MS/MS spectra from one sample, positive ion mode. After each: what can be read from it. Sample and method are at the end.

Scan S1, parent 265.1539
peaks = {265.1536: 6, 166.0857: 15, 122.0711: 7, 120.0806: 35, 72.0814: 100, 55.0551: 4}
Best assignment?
Fragment formulas: 166.0857 C9H12NO2+, 120.0806 C8H10N+, 72.0814 C4H10N+, 55.0551 C4H7+. Likely Valylphenylalanine, CC(C)C(N)C(=O)NC(Cc1ccccc1)C(=O)O or a close isomer (C14H20N2O3, [M+H]+). Class: Carboxylic acids and derivatives. (p = 0.77). RT = 99 s.
Possible structures for C14H20N2O3 [M+H]+ (probability): Valylphenylalanine, CC(C)C(N)C(=O)NC(Cc1ccccc1)C(=O)O, p=0.77; other, p=0.23

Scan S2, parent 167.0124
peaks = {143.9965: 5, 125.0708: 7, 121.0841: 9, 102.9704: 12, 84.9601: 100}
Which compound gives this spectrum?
Reads as inorganic or metal-containing ion. (p = 0.80). RT = 109 s

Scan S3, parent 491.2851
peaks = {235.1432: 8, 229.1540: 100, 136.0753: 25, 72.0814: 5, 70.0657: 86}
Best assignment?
Peaks explained: 229.1540 C11H21N2O3+, 70.0657 C4H8N+. Tentative composition C25H39N4O6+. (p = 0.89). RT = 97 s

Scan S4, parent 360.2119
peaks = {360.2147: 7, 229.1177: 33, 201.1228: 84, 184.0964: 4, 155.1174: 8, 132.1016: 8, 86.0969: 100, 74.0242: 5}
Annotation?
Tentatively Asp-Ile-Ile, CCC(C)C(NC(=O)C(NC(=O)C(N)CC(=O)O)C(C)CC)C(=O)O or a related isomer (C16H29N3O6, [M+H]+). (p = 0.51). RT = 103 s

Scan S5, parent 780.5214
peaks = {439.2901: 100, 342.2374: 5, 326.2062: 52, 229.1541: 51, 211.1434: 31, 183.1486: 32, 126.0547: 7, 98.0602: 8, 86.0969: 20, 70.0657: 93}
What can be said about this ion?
By mass alone: 126.0547 C6H8NO2+, 98.0602 C5H8NO+, 86.0969 C5H12N+, 70.0657 C4H8N+. Commonly read as 86.0969 (leucine or isoleucine immonium), 70.0657 (proline immonium), though other structures fit. RT = 102 s

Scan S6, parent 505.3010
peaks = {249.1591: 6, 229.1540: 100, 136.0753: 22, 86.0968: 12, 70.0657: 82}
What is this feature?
Fragment formulas: 249.1591 C14H21N2O2+, 229.1540 C11H21N2O3+, 136.0753 C8H10NO+, 86.0968 C5H12N+, 70.0657 C4H8N+. Tentatively CCC(C)C(NC(=O)C1CCCN1C(=O)C(NC(=O)C(N)Cc1ccc(O)cc1)C(C)CC)C(=O)O or a related isomer (C26H40N4O6, [M+H]+). (p = 0.53). RT = 108 s

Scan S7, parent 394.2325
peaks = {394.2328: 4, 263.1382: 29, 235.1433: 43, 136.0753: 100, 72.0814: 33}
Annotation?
Peaks explained: 235.1433 C13H19N2O2+, 136.0753 C8H10NO+, 72.0814 C4H10N+. Tentatively Tyr-Val-Leu, CC(C)CC(NC(=O)C(NC(=O)C(N)Cc1ccc(O)cc1)C(C)C)C(=O)O or a related isomer (C20H31N3O5, [M+H]+). (p = 0.52). RT = 94 s.
Possible structures for C20H31N3O5 [M+H]+ (probability): Tyr-Val-Leu, CC(C)CC(NC(=O)C(NC(=O)C(N)Cc1ccc(O)cc1)C(C)C)C(=O)O, p=0.25; Tyr-Val-Ile, CCC(C)C(NC(=O)C(NC(=O)C(N)Cc1ccc(O)cc1)C(C)C)C(=O)O, p=0.07; other, p=0.68

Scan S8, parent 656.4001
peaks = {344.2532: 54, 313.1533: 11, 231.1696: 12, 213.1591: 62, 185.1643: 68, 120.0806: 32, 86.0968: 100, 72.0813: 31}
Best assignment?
Peaks explained: 344.2532 C17H34N3O4+, 213.1591 C11H21N2O2+, 185.1643 C10H21N2O+, 120.0806 C8H10N+, 86.0968 C5H12N+, 72.0813 C4H10N+. Tentative composition C35H54N5O7+. (p = 0.70). RT = 99 s

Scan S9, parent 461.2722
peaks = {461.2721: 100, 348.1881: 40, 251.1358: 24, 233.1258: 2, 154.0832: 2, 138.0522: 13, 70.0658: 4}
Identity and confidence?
Fragments: 348.1881 C16H27N3NaO4+, 154.0832 C6H13NNaO2+, 138.0522 C5H9NNaO2+, 70.0658 C4H8N+. Likely formula C22H38N4O5 ([M+Na]+, ion C22H38N4NaO5+). (p = 0.83). RT = 109 s.
Possible structures for C22H38N4O5 [M+Na]+ (probability): CC(C)CC(N)C(=O)N1CCCC1C(=O)N1CCCC1C(=O)NC(CC(C)C)C(=O)O, p=0.05; CCC(C)C(N)C(=O)N1CCCC1C(=O)N1CCCC1C(=O)NC(C(=O)O)C(C)CC (in silico), p=0.04; CCC(C)C(N)C(=O)N1CCCC1C(=O)N1CCCC1C(=O)NC(CC(C)C)C(=O)O (in silico), p=0.04; other, p=0.87

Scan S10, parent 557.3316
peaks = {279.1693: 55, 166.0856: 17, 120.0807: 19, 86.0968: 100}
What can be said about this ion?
Tentatively H-Leu-Phe-OH, CC(C)CC(N)C(=O)NC(Cc1ccccc1)C(=O)O or a related isomer (C15H22N2O3, [2M+H]+). Class: Carboxylic acids and derivatives. This ion alone may not settle the call. (p = 0.63). RT = 94 s

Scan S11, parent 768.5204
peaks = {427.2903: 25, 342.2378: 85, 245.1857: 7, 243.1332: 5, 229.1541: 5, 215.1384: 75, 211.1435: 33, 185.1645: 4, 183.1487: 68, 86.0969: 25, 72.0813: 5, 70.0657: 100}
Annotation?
By mass alone: 86.0969 C5H12N+, 72.0813 C4H10N+, 70.0657 C4H8N+. Commonly read as 86.0969 (leucine or isoleucine immonium), 70.0657 (proline immonium), though other structures fit. RT = 95 s

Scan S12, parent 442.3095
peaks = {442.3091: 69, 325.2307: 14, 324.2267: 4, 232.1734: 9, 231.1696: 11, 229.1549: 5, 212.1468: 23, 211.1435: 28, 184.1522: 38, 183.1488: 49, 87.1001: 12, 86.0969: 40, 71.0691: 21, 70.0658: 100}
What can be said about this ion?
By mass alone: 86.0969 C5H12N+, 70.0658 C4H8N+. Commonly read as 86.0969 (leucine or isoleucine immonium), 70.0658 (proline immonium), though other structures fit. RT = 105 s

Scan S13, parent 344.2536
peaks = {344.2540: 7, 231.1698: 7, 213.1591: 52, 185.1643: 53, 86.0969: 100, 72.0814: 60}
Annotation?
Main product ions: 213.1591 C11H21N2O2+, 185.1643 C10H21N2O+, 86.0969 C5H12N+, 72.0814 C4H10N+. Tentatively Val-Leu-Ile, CCC(C)C(NC(=O)C(CC(C)C)NC(=O)C(N)C(C)C)C(=O)O or a related isomer (C17H33N3O4, [M+H]+). Class: Polypeptides. (p = 0.52). RT = 104 s.
Possible structures for C17H33N3O4 [M+H]+ (probability): Val-Ile-Ile, CCC(C)C(NC(=O)C(NC(=O)C(N)C(C)C)C(C)CC)C(=O)O, p=0.06; Val-Ile-Leu, CCC(C)C(NC(=O)C(N)C(C)C)C(=O)NC(CC(C)C)C(=O)O, p=0.04; Val-Leu-Ile, CCC(C)C(NC(=O)C(CC(C)C)NC(=O)C(N)C(C)C)C(=O)O, p=0.03; other, p=0.87

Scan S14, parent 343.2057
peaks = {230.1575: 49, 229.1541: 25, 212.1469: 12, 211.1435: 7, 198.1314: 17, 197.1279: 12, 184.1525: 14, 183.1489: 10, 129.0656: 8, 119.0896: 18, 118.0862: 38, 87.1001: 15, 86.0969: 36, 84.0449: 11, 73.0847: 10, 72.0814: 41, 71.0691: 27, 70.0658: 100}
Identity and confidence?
Tentative composition C16H28N3O5+. The selected precursor is its M+1 isotope peak. (p = 0.70). RT = 98 s

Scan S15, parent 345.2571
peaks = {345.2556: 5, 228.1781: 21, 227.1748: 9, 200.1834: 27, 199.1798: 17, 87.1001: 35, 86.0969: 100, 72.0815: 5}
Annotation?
Tentatively Leu-Ile-Val, CCC(C)C(NC(=O)C(N)CC(C)C)C(=O)NC(C(=O)O)C(C)C or a related isomer (C17H33N3O4, [M+H]+). The selected precursor is its M+1 isotope peak. (p = 0.50). RT = 96 s

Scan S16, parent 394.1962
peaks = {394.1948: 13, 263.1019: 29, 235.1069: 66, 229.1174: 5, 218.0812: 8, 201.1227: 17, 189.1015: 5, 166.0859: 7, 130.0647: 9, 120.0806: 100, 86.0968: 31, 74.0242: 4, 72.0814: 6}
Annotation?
Assigned ions: 263.1019 C13H15N2O4+, 235.1069 C12H15N2O3+, 201.1227 C9H17N2O3+, 130.0647 C9H8N+, 120.0806 C8H10N+, 86.0968 C5H12N+. Tentatively Leu-Phe-Asp, CC(C)CC(N)C(=O)NC(Cc1ccccc1)C(=O)NC(CC(=O)O)C(=O)O or a related isomer (C19H27N3O6, [M+H]+). (p = 0.51). RT = 112 s

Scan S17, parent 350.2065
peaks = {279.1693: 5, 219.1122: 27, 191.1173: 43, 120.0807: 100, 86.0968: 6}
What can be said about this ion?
Peaks explained: 191.1173 C11H15N2O+, 120.0807 C8H10N+. Tentatively Ala-Phe-Ile, CCC(C)C(NC(=O)C(Cc1ccccc1)NC(=O)C(C)N)C(=O)O or a related isomer (C18H27N3O4, [M+H]+). (p = 0.52). RT = 103 s.
Possible structures for C18H27N3O4 [M+H]+ (probability): Ala-Phe-Leu, CC(C)CC(NC(=O)C(Cc1ccccc1)NC(=O)C(C)N)C(=O)O, p=0.16; Ala-Phe-Ile, CCC(C)C(NC(=O)C(Cc1ccccc1)NC(=O)C(C)N)C(=O)O, p=0.12; other, p=0.72

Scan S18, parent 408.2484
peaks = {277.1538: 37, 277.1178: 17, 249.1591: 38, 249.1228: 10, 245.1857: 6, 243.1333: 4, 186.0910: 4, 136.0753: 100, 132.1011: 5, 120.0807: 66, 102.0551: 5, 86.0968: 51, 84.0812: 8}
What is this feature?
Fragment formulas: 136.0753 C8H10NO+, 120.0807 C8H10N+, 86.0968 C5H12N+. Tentatively Tyr-Leu-Ile, CCC(C)C(NC(=O)C(CC(C)C)NC(=O)C(N)Cc1ccc(O)cc1)C(=O)O or a related isomer (C21H33N3O5, [M+H]+). (p = 0.52). RT = 109 s

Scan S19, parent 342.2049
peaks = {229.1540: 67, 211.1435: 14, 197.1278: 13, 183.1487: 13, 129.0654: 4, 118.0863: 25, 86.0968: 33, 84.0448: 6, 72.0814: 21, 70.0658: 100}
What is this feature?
By mass alone: 118.0863 C5H12NO2+, 86.0968 C5H12N+, 84.0448 C4H6NO+, 72.0814 C4H10N+, 70.0658 C4H8N+. Commonly read as 86.0968 (leucine or isoleucine immonium), 70.0658 (proline immonium), though other structures fit. RT = 97 s

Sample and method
MS platform: Q Exactive Focus
Preparation in this study: UHPLC-HRMS on a Q Exactive Focus in positive ionisation mode.
Method: UHPLC-HRMS Q Exactive Focus positive mode
Run type: medium control
Study: PA M1 PA14 dataset workshop material
Repository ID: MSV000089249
